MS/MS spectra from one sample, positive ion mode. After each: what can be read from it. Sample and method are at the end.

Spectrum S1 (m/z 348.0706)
60.045 0.02, 84.045 0.04, 85.029 0.07 <C4H5O2+>, 86.097 0.06 <C5H12N+>, 97.029 0.03, 98.985 0.03, 123.044 0.02, 136.062 1.00 <C5H6N5+ protonated adenine>
164.995 0.02, 176.082 0.03, 188.082 0.04, 214.061 0.02, 303.108 0.04, 348.070 0.05 <precursor>
Interpretation: [M+H]+ of C10H14N5O7P, probably adenosine 5'-monophosphate, Nc1ncnc2c1ncn2C1OC(COP(=O)(O)O)C(O)C1O. Estimated probability 0.75. Energy setting: 27.5.
Ranked candidates for C10H14N5O7P [M+H]+: adenosine 5'-monophosphate, Nc1ncnc2c1ncn2C1OC(COP(=O)(O)O)C(O)C1O: 75%; 2'-Adenylic acid, Nc1ncnc2c1ncn2C1OC(CO)C(O)C1OP(=O)(O)O: 5%; 3'-AMP, Nc1ncnc2c1ncn2C1OC(CO)C(OP(=O)(O)O)C1O: 4%; 7-(5-O-phosphono-ribofuranosyl)-7H-purin-2-amine, N=c1nc2ncn(C3OC(COP(=O)(O)O)C(O)C3O)c2c[nH]1: 3%; none of these: 13%

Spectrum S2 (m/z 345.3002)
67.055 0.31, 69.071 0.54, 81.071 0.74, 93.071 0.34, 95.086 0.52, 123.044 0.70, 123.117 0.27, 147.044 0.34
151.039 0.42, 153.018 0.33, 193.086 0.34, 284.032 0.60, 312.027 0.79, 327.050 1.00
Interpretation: Ion formula probably C20H41O4+. Energy setting: 27.5.

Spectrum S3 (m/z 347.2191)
63.002 0.01, 134.174 0.01, 135.081 0.01 <C9H11O+>, 277.142 0.01 <C14H22NaO4+ (C5H10 lost)>, 347.219 1.00 <precursor>
Interpretation: Ion formula probably C19H32NaO4+. Estimated probability 0.83. Energy setting: 27.5.

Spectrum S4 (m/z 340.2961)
70.066 0.12 <C4H8N+>, 72.082 0.29 <C4H10N+>, 84.081 0.37 <C5H10N+>, 99.081 0.06 <C6H11O+>, 100.076 0.18 <C5H10NO+>, 137.060 0.08 <C8H9O2+>, 154.159 0.06 <C10H20N+>, 155.143 0.06 <C10H19O+>
166.159 0.06 <C11H20N+>, 171.149 0.05 <C9H19N2O+>, 184.170 1.00 <C11H22NO+>, 212.201 0.06 <C13H26NO+>, 229.227 0.44 <C13H29N2O+>, 340.296 0.73 <precursor>
Interpretation: C19H38N3O2+; most likely C19H37N3O2 as [M+H]+. No structure assigned. Estimated probability 0.82. Energy setting: 27.5.
Ranked candidates for C19H37N3O2 [M+H]+: CC(CC(=O)N1CCN(C(=O)C(N)C(C)C)CC1C)CC(C)(C)C: 6%; CCC(=O)CN1CCN(CC2CCN(CCOC(C)C)CC2)CC1: 4%; none of these: 90%

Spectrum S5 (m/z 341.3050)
55.055 0.10 <C4H7+>, 57.034 0.20 <C3H5O+>, 57.071 0.62 <C4H9+>, 67.055 0.15 <C5H7+>, 69.071 0.14 <C5H9+>, 71.086 0.41 <C5H11+>, 81.071 0.18 <C6H9+>, 83.086 0.11 <C6H11+>
85.102 0.21 <C6H13+>, 95.086 0.24 <C7H11+>, 97.102 0.09 <C7H13+>, 109.102 0.12 <C8H13+>, 123.117 0.06 <C9H15+>, 341.305 1.00 <precursor>
Interpretation: Probably MG 18:0, C21H42O4, as [M+H-H2O]+. Estimated probability 0.81. Energy setting: 27.5.

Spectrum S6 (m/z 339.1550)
85.029 0.67 <C4H5O2+>, 94.066 0.41 <C6H8N+>, 120.081 0.44 <C8H10N+>, 141.018 0.39 <C6H5O4+>, 166.032 0.33, 230.118 0.53 <C14H16NO2+>, 248.128 0.32 <C14H18NO3+ (C2H5NO3 lost)>, 258.113 0.68 <C15H16NO3+ (CH7NO3 lost)>
276.123 1.00 <C15H18NO4+ (CH5NO2 lost)>, 285.124 0.40 <C16H17N2O3+ (3 H2O lost)>, 303.134 0.47 <C16H19N2O4+ (2 H2O lost)>, 304.117 0.55 <C16H18NO5+ (H2O + NH3 lost)>, 322.128 0.32 <C16H20NO6+ (NH3 lost)>, 339.154 0.75 <precursor>
Interpretation: C16H23N2O6+; most likely C16H22N2O6 as [M+H]+. No structure assigned. Estimated probability 0.75. Energy setting: 27.5.

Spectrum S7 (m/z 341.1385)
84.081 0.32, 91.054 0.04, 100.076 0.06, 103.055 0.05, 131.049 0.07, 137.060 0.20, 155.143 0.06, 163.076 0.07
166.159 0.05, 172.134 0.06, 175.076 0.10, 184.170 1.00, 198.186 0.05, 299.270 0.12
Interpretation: By mass alone: 172.134 C9H18NO2+, 155.143 C10H19O+, 137.060 C8H9O2+, 100.076 C5H10NO+. No formula scored well. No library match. Energy setting: 27.5.

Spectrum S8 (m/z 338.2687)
62.061 1.00 <C2H8NO+>, 67.055 0.16 <C5H7+>, 71.086 0.24 <C5H11+>, 79.055 0.16 <C6H7+>, 81.071 0.20 <C6H9+>, 91.055 0.09 <C7H7+>, 93.070 0.16 <C7H9+>, 95.086 0.11 <C7H11+>
99.081 0.15 <C6H11O+>, 107.086 0.09 <C8H11+>, 222.186 0.13 <C14H24NO+>, 240.196 0.26 <C14H26NO2+ (C6H10O lost)>, 320.258 0.88 <C20H34NO2+ (H2O lost)>, 338.270 0.11 <precursor>
Interpretation: Probably NAE 18:3;O, C20H35NO3, as [M+H]+. Estimated probability 0.82. Energy setting: 27.5.

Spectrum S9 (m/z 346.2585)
55.055 0.47 <C4H7+>, 67.055 0.95 <C5H7+>, 69.071 0.38 <C5H9+>, 79.055 0.23 <C6H7+>, 81.071 0.62 <C6H9+>, 91.055 0.36 <C7H7+>, 93.070 0.50 <C7H9+>, 95.086 0.31 <C7H11+>
105.070 0.29 <C8H9+>, 107.086 0.38 <C8H11+>, 109.102 0.51 <C8H13+>, 119.086 0.29 <C9H11+>, 121.102 0.28 <C9H13+>, 173.117 1.00 <C9H17O3+>
Interpretation: C18H36NO5+; most likely C18H32O5 as [M+NH4]+. No structure assigned. Likely class: Fatty Acyls. Estimated probability 0.83. Energy setting: 27.5.

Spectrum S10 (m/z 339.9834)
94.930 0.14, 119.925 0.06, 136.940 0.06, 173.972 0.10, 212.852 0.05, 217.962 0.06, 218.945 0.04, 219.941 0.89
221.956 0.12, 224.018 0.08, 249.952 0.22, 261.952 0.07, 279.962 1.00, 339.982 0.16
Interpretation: Likely inorganic or metal-containing ion. Estimated probability 0.80. Energy setting: 27.5.

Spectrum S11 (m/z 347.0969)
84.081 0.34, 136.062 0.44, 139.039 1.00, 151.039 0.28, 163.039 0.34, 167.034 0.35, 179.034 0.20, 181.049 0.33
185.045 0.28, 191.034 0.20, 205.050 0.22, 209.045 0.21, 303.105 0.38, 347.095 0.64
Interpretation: Neutral losses: C6H10O5 to 185.045, C6H12O6 to 167.034. By mass alone: 139.039 C7H7O3+, 136.062 C5H6N5+. No formula scored well. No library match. Energy setting: 27.5.

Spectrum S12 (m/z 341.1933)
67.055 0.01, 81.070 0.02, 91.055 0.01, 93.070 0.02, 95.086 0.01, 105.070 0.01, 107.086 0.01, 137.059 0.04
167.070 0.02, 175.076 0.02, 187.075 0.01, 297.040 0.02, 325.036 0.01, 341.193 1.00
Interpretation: By mass alone: 107.086 C8H11+, 105.070 C8H9+, 95.086 C7H11+, 93.070 C7H9+, 91.055 C7H7+, 81.070 C6H9+. Candidate ion formulas, none certain: C16H30NaO6+ 0.08. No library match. Energy setting: 27.5.

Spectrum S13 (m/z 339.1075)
69.034 0.06 <C4H5O+>, 81.034 0.09 <C5H5O+>, 85.029 0.04 <C4H5O2+>, 89.039 0.09 <C7H5+>, 91.055 0.02, 97.029 0.03, 109.029 0.03, 117.034 0.26 <C8H5O+>
134.036 0.03, 145.028 0.59 <C9H5O2+>, 149.060 0.10 <C9H9O2+>, 177.055 1.00 <C10H9O3+>, 307.096 0.02, 321.097 0.07 <C16H17O7+ (H2O lost)>
Interpretation: [M+H-H2O]+ of C16H20O9; a weak lead is HY-N2723, COc1cc(C=CC(=O)OCC2OC(O)C(O)C(O)C2O)ccc1O or something close to it. Estimated probability 0.51. Energy setting: 27.5.
Ranked candidates for C16H20O9 [M+H-H2O]+: HY-N2723, COc1cc(C=CC(=O)OCC2OC(O)C(O)C(O)C2O)ccc1O: 19%; Feruloyl Hexoside, COc1cc(C=CC(=O)OC2OC(CO)C(O)C(O)C2O)ccc1O: 14%; none of these: 67%

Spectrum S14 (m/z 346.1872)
70.066 0.24 <C4H8N+>, 72.081 0.39 <C4H10N+>, 98.061 0.25 <C5H8NO+>, 114.103 0.32 <C5H12N3+>, 145.028 0.33 <C9H5O2+>, 157.108 0.64 <C6H13N4O+>, 175.039 0.22 <C10H7O3+>, 176.047 0.19 <C10H8O3+•>
177.055 0.44 <C10H9O3+>, 184.039 0.25 <C11H6NO2+>, 216.066 0.55 <C12H10NO3+>, 305.161 0.26 <C15H21N4O3+ (C2H3N lost)>, 306.169 0.36 <C15H22N4O3+•>, 346.187 1.00 <precursor>
Interpretation: Ion formula probably C17H24N5O3+. Estimated probability 0.60. Energy setting: 27.5.

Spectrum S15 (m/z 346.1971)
55.055 0.14 <C4H7+>, 70.066 0.07 <C4H8N+>, 72.082 1.00 <C4H10N+>, 86.097 0.24 <C5H12N+>, 98.060 0.07 <C5H8NO+>, 132.102 0.11 <C6H14NO2+>, 145.028 0.08 <C9H5O2+>, 157.109 0.15
169.097 0.09 <C8H13N2O2+>, 177.055 0.13 <C10H9O3+>, 187.108 0.19 <C8H15N2O3+>, 215.103 0.17 <C9H15N2O4+>, 216.066 0.12, 247.129 0.16 <C10H19N2O5+ (C5H9NO lost)>
Interpretation: C15H28N3O6+; most likely C15H27N3O6 as [M+H]+. No structure assigned. Estimated probability 0.83. Energy setting: 27.5.
Ranked candidates for C15H27N3O6 [M+H]+: Val-Asp-Ile, CCC(C)C(NC(=O)C(CC(=O)O)NC(=O)C(N)C(C)C)C(=O)O: 20%; Val-Asp-Leu, CC(C)CC(NC(=O)C(CC(=O)O)NC(=O)C(N)C(C)C)C(=O)O: 9%; Asp-Val-Ile, CCC(C)C(NC(=O)C(NC(=O)C(N)CC(=O)O)C(C)C)C(=O)O: 5%; none of these: 66%

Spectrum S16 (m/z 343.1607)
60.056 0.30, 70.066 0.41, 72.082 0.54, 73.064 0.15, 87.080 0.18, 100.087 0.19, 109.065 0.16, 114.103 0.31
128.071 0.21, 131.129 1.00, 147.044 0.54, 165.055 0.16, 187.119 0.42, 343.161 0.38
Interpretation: By mass alone: 131.129 C5H15N4+, 128.071 C6H10NO2+, 114.103 C5H12N3+, 109.065 C7H9O+, 100.087 C4H10N3+. No formula scored well. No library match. Energy setting: 27.5.

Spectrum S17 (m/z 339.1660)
60.057 0.30, 70.066 0.47 <C4H8N+>, 72.082 0.92 <C4H10N+>, 87.080 0.35 <C5H11O+>, 97.077 0.25 <C5H9N2+>, 98.061 0.23 <C5H8NO+>, 114.103 0.59 <C5H12N3+>, 131.129 0.28 <C5H15N4+>
137.060 0.28 <C8H9O2+>, 145.028 0.28 <C9H5O2+>, 157.108 0.29 <C6H13N4O+>, 177.055 0.57 <C10H9O3+>, 321.155 0.28 <C15H21N4O4+ (H2O lost)>, 339.166 1.00 <precursor>
Interpretation: Ion formula probably C15H23N4O5+. Estimated probability 0.63. Energy setting: 27.5.

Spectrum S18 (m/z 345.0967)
121.029 0.03 <C7H5O2+>, 137.023 0.20 <C7H5O3+>, 149.023 0.02 <C8H5O3+>, 165.018 0.14 <C8H5O4+>, 213.054 0.05 <C13H9O3+>, 241.050 0.05 <C14H9O4+>, 259.060 0.03 <C14H11O5+ (C4H6O2 lost)>, 269.044 0.03
287.055 0.17 <C15H11O6+ (C3H6O lost)>, 314.041 0.03, 315.050 0.20 <C16H11O7+ (C2H6 lost)>, 329.065 0.08 <C17H13O7+ (CH4 lost)>, 330.073 0.54 <C17H14O7+•>, 345.097 1.00 <precursor>
Interpretation: [M+H]+ of C18H16O7; a weak lead is COc1cc2oc(-c3ccc(O)c(O)c3)c(OC)c(=O)c2c(O)c1C or something close to it. Estimated probability 0.51. Energy setting: 27.5.

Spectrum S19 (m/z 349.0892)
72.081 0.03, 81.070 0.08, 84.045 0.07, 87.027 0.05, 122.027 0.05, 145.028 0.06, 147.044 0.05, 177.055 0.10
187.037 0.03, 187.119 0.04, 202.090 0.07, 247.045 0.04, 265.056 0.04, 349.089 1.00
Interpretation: Neutral losses: C6H10O5 to 187.037. By mass alone: 81.070 C6H9+, 72.081 C4H10N+. No formula scored well. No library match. Energy setting: 27.5.

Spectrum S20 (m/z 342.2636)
55.055 0.48 <C4H7+>, 67.055 0.30 <C5H7+>, 69.071 1.00 <C5H9+>, 70.007 0.34, 79.055 0.45 <C6H7+>, 81.071 0.41 <C6H9+>, 83.086 0.26 <C6H11+>, 91.055 0.37 <C7H7+>
93.070 0.32 <C7H9+>, 97.102 0.60 <C7H13+>, 107.086 0.49 <C8H11+>, 125.096 0.68 <C8H13O+>, 203.128 0.60 <C10H19O4+>, 275.201 0.37 <C18H27O2+ (CH9NO2 lost)>
Interpretation: C19H36NO4+; most likely C19H32O4 as [M+NH4]+. No structure assigned. Estimated probability 0.86. Energy setting: 27.5.

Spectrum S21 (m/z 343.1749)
69.034 0.16 <C4H5O+>, 81.071 0.10 <C6H9+>, 85.029 0.40 <C4H5O2+>, 93.070 0.12 <C7H9+>, 95.050 0.16 <C6H7O+>, 97.029 0.11 <C5H5O2+>, 105.070 0.08 <C8H9+>, 107.086 0.12 <C8H11+>
121.101 0.12 <C9H13+>, 125.060 0.11 <C7H9O2+>, 127.039 0.10 <C6H7O3+>, 145.101 0.19 <C11H13+>, 163.112 1.00 <C11H15O+>, 181.122 0.21 <C11H17O2+>
Interpretation: C17H27O7+; most likely C17H26O7 as [M+H]+. No structure assigned. Estimated probability 0.75. Energy setting: 27.5.
Ranked candidates for C17H26O7 [M+H]+: Jasmolone glucoside, CCC=CCC1=C(C)C(OC2OC(CO)C(O)C(O)C2O)CC1=O: 13%; none of these: 87%

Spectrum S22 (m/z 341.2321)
55.055 0.12 <C4H7+>, 67.055 0.18 <C5H7+>, 71.086 0.15 <C5H11+>, 79.055 0.16 <C6H7+>, 81.071 0.19 <C6H9+>, 91.054 0.13 <C7H7+>, 93.070 0.24 <C7H9+>, 95.086 0.17 <C7H11+>
97.029 0.17 <C5H5O2+>, 111.044 0.19 <C6H7O2+>, 121.102 0.12 <C9H13+>, 131.086 0.15 <C10H11+>, 149.096 0.14 <C10H13O+>, 181.122 1.00 <C11H17O2+>
Interpretation: C19H33O5+; most likely C19H32O5 as [M+H]+. No structure assigned. Estimated probability 0.81. Energy setting: 27.5.

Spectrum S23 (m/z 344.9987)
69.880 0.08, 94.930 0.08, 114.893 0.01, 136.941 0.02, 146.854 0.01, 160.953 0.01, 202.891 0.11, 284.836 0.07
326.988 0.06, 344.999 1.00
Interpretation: Likely inorganic or metal-containing ion. Estimated probability 0.65. Energy setting: 27.5.

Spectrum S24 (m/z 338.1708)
70.066 0.08 <C4H8N+>, 72.082 0.32 <C4H10N+>, 84.081 0.25 <C5H10N+>, 85.029 0.10 <C4H5O2+>, 91.055 0.15 <C7H7+>, 100.076 0.10 <C5H10NO+>, 119.049 0.14 <C8H7O+>, 120.081 0.08 <C8H10N+>
136.076 1.00 <C8H10NO+>, 147.044 0.17 <C9H7O2+>, 182.154 0.22 <C11H20NO+>, 193.097 0.54 <C10H13N2O2+>, 227.212 0.12, 338.174 0.16 <precursor>
Interpretation: Ion formula probably C16H24N3O5+. The call may need more than this one scan. Estimated probability 0.71. Energy setting: 27.5.

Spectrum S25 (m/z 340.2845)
55.055 0.06 <C4H7+>, 62.061 1.00 <C2H8NO+>, 67.055 0.11 <C5H7+>, 69.071 0.05 <C5H9+>, 71.086 0.19 <C5H11+>, 79.055 0.06 <C6H7+>, 81.070 0.16 <C6H9+>, 93.070 0.07 <C7H9+>
95.086 0.14 <C7H11+>, 99.081 0.13 <C6H11O+>, 147.117 0.05 <C11H15+>, 242.211 0.09 <C14H28NO2+ (C6H10O lost)>, 322.274 0.69 <C20H36NO2+ (H2O lost)>, 340.285 0.16 <precursor>
Interpretation: C20H38NO3+; most likely C20H37NO3 as [M+H]+. No structure assigned. Estimated probability 0.93. Energy setting: 27.5.

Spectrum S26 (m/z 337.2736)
55.055 0.41 <C4H7+>, 57.034 0.26 <C3H5O+>, 67.055 0.94 <C5H7+>, 69.071 0.54 <C5H9+>, 79.055 0.24 <C6H7+>, 81.071 0.93 <C6H9+>, 83.086 0.26 <C6H11+>, 91.055 0.16 <C7H7+>
93.070 0.21 <C7H9+>, 95.086 0.68 <C7H11+>, 97.102 0.15 <C7H13+>, 107.086 0.12 <C8H11+>, 109.102 0.26 <C8H13+>, 337.274 1.00 <precursor>
Interpretation: Probably MG 18:2, C21H38O4, as [M+H-H2O]+. Estimated probability 0.70. Energy setting: 27.5.

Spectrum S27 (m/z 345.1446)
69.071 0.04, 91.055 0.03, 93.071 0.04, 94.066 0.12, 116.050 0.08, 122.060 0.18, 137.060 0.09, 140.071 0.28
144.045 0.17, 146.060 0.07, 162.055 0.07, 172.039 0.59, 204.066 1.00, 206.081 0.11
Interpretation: Candidate ion formulas, none certain: C18H21N2O5+ 0.70. Top candidate: [M+H]+ of C18H20N2O5. Assuming C18H21N2O5+: main product ions: 206.081 C11H12NO3+, 204.066 C11H10NO3+, 172.039 C10H6NO2+, 162.055 C9H8NO2+, 146.060 C9H8NO+, 144.045 C9H6NO+, 140.071 C7H10NO2+, 137.060 C8H9O2+, 122.060 C7H8NO+, 116.050 C8H6N+, 94.066 C6H8N+, 93.071 C7H9+. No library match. Energy setting: 27.5.

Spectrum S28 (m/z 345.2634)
55.055 0.30 <C4H7+>, 67.055 0.28 <C5H7+>, 69.071 0.34 <C5H9+>, 81.071 0.36 <C6H9+>, 83.086 0.19 <C6H11+>, 93.070 0.12 <C7H9+>, 95.086 0.36 <C7H11+>, 97.102 0.12 <C7H13+>
109.102 0.15 <C8H13+>, 123.044 0.22 <C7H7O2+>, 151.039 0.13, 193.086 0.14, 313.034 1.00, 327.253 0.16 <C19H35O4+ (H2O lost)>
Interpretation: Ion formula C19H37O5+; adduct and structure open. Likely class: Fatty Acyls. Estimated probability 1.00. Energy setting: 27.5.

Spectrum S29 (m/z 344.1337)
69.034 0.03, 85.029 0.16 <C4H5O2+>, 91.055 0.07 <C7H7+>, 97.029 0.04, 119.049 0.19 <C8H7O+>, 123.044 0.03, 127.039 0.02, 145.050 0.04
147.044 1.00 <C9H7O2+>, 165.055 0.44 <C9H9O3+>
Interpretation: [M+NH4]+ of C15H18O8; a weak lead is Coumaroyl Hexoside, O=C(C=Cc1ccc(O)cc1)OC1OC(CO)C(O)C(O)C1O or something close to it. Estimated probability 0.55. Energy setting: 27.5.
Ranked candidates for C15H18O8 [M+NH4]+: Coumaroyl Hexoside, O=C(C=Cc1ccc(O)cc1)OC1OC(CO)C(O)C(O)C1O: 55%; O=C(C=Cc1ccccc1O)OC1OC(CO)C(O)C(O)C1O: 5%; O=C(C=Cc1ccc(O)cc1)OCC1OC(O)C(O)C(O)C1O: 4%; O=C(O)C=Cc1ccc(OC2OC(CO)C(O)C(O)C2O)cc1: 4%; none of these: 32%

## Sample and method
Study organism: Albizia julibrissin
Instrument: Q Exactive
Study: Reference metabolome of Albizia julibrissin, several tissues, redundant spectra removed
